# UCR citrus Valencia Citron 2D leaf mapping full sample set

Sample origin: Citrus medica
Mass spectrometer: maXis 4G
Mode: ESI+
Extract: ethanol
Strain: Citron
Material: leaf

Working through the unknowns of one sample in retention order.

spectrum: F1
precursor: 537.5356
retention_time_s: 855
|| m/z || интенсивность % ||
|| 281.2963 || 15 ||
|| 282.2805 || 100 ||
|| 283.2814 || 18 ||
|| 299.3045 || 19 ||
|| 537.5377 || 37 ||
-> [M+H]+ of C34H68N2O2; a weak lead is N-[2-(hexadecanoylamino)ethyl]hexadecanamide, CCCCCCCCCCCCCCCC(=O)NCCNC(=O)CCCCCCCCCCCCCCC or something close to it. Likely class: Fatty Acyls. Confidence 0.68.
Assigned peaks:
  281.2963: C18H37N2+
  282.2805: C18H36NO+
  299.3045: C18H39N2O+
  537.5377: precursor
Possible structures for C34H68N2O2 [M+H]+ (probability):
  N-[2-(hexadecanoylamino)ethyl]hexadecanamide, CCCCCCCCCCCCCCCC(=O)NCCNC(=O)CCCCCCCCCCCCCCC (0.68)
  not listed (0.32)

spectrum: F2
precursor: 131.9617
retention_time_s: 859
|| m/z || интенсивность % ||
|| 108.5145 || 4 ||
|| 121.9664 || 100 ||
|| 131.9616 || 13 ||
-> Likely inorganic or metal-containing ion. A better scan would help confirm this. Confidence 0.60.

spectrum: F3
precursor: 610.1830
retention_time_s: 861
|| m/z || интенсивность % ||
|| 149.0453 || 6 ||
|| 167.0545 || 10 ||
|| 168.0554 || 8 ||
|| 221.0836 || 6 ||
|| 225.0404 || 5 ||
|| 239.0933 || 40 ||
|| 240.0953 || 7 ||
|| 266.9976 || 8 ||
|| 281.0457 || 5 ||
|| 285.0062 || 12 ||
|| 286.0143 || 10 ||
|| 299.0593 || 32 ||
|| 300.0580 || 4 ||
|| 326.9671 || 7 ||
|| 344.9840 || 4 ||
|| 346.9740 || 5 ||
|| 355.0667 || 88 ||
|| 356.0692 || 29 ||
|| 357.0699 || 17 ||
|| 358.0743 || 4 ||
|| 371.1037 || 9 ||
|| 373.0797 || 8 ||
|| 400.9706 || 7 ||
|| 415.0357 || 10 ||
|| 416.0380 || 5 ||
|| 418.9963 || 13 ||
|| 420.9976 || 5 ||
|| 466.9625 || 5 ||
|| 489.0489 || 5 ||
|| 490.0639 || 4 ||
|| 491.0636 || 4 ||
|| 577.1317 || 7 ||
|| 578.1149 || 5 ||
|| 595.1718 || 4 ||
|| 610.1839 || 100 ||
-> Likely siloxane background ion. Confidence 0.95.

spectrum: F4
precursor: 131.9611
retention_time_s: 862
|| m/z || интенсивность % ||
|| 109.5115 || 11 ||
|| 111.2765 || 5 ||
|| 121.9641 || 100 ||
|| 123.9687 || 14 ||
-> Likely inorganic or metal-containing ion. A better scan would help confirm this. Confidence 0.77.

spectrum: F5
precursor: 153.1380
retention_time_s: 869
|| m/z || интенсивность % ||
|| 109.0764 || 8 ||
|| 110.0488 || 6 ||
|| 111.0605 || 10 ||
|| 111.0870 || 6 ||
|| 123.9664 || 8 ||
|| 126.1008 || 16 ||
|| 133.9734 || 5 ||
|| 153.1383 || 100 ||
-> Ion formula probably C9H17N2+. A better scan would help confirm this.

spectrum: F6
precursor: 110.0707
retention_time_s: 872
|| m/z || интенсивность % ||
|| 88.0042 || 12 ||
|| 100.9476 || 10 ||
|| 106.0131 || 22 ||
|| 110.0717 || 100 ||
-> Composition C5H8N3+; not identified further. A better scan would help confirm this.

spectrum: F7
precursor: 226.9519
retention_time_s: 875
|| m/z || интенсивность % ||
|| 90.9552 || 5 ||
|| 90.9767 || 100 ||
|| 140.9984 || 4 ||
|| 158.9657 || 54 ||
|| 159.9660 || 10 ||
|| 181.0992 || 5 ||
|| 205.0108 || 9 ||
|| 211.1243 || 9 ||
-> Probably not a sample metabolite as such: salt cluster ion, C3H3O6Na4+. Confidence 0.97.

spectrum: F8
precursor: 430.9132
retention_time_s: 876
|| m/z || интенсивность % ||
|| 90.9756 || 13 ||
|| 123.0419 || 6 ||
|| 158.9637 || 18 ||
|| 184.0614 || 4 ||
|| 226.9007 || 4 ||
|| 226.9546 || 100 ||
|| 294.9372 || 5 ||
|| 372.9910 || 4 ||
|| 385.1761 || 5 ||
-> Likely inorganic or metal-containing ion. Confidence 0.80.

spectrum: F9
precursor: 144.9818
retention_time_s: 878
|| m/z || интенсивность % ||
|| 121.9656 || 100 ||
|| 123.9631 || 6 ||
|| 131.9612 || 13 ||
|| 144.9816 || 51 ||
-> Likely inorganic or metal-containing ion. Confidence 0.80.

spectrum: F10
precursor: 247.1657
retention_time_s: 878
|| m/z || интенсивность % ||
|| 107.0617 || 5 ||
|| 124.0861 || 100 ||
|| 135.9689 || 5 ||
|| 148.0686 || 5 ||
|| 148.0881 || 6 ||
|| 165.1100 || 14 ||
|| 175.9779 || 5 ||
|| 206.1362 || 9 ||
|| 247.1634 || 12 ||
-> Composition C12H19N6+; not identified further. A better scan would help confirm this. Confidence 0.97.
Assigned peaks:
  124.0861: C6H10N3+ loss of C6H9N3
  247.1634: precursor

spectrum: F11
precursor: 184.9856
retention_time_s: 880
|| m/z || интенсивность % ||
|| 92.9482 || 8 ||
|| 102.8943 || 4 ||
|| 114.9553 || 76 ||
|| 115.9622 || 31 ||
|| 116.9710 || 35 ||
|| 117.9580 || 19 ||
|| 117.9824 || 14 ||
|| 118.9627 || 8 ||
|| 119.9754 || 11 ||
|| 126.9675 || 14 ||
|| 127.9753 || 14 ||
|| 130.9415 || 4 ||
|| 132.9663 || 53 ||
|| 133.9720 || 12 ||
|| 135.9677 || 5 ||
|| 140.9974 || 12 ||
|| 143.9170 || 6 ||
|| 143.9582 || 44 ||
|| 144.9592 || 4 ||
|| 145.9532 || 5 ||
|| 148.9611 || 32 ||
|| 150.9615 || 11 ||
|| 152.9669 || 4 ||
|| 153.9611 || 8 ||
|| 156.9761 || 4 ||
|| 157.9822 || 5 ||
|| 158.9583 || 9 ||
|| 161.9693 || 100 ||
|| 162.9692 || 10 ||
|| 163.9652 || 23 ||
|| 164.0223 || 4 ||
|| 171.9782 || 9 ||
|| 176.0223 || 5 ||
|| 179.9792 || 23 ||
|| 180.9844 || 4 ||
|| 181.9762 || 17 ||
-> Likely inorganic or metal-containing ion. Confidence 0.80.

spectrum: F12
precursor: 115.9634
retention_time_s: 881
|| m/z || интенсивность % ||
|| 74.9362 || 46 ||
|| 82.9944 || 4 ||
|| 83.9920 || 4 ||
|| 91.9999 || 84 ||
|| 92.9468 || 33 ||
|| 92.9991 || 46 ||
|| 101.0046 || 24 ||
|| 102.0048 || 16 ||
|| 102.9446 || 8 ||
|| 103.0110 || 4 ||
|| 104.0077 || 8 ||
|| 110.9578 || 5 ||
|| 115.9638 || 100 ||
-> Likely inorganic or metal-containing ion. A better scan would help confirm this. Confidence 0.77.

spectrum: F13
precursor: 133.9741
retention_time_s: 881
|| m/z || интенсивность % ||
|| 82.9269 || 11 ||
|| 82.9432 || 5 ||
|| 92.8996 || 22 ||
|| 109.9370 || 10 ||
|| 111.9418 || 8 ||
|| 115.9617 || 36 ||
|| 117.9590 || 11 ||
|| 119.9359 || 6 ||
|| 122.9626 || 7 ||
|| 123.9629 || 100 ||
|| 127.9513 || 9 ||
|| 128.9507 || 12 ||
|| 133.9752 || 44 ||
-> Likely inorganic or metal-containing ion. Confidence 0.80.

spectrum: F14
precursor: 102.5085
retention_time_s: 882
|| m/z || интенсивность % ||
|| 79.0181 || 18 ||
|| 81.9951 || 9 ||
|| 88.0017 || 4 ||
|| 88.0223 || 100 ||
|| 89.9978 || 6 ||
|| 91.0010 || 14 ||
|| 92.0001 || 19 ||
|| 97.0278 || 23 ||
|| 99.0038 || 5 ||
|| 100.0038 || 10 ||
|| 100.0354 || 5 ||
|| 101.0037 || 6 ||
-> No confident formula. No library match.

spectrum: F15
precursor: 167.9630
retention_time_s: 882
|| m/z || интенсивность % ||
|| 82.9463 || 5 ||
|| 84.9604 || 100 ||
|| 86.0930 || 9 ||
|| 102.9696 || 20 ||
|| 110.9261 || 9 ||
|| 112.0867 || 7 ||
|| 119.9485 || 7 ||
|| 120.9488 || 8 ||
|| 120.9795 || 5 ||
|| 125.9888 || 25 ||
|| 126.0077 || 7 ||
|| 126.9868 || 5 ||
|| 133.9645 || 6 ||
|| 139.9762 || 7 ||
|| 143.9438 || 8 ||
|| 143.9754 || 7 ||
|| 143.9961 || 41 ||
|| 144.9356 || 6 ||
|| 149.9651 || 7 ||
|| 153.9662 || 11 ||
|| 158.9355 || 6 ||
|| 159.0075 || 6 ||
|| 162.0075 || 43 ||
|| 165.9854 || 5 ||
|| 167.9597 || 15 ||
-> Likely inorganic or metal-containing ion. Confidence 0.80.

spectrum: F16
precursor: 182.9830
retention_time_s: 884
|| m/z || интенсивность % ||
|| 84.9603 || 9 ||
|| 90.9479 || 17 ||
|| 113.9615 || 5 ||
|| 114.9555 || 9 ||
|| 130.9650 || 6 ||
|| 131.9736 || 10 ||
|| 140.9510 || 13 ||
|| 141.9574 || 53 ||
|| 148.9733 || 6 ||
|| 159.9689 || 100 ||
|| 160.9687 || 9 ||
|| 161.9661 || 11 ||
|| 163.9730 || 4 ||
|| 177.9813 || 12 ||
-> Likely inorganic or metal-containing ion. Confidence 0.80.
